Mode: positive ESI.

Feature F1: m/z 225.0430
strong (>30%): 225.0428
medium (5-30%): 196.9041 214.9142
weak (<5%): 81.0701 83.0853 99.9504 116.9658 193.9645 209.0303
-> Likely inorganic or metal-containing ion. Elutes at 0.3 min.

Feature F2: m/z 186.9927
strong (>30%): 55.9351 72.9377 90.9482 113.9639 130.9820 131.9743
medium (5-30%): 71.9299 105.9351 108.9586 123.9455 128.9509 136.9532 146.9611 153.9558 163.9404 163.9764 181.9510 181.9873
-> Likely inorganic or metal-containing ion. Elutes at 0.3 min.

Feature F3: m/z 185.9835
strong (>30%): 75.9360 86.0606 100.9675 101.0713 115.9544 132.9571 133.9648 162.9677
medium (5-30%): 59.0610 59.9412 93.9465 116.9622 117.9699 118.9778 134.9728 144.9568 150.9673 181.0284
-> Likely inorganic or metal-containing ion. Elutes at 0.5 min.

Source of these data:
Acquired on: Q Exactive HF
Preparation in this study: Natural product standards at 5 ug/mL; DDA LC-MS/MS on Q Exactive HF with stepped normalized collision energy 20-30-40.
Sample metadata: material: natural product standards; dose: 5 ug/mL; method: DDA, stepped NCE 20-30-40, Q Exactive HF; run type: standard
Title: CMFI Mass Spec Seminar Test Data
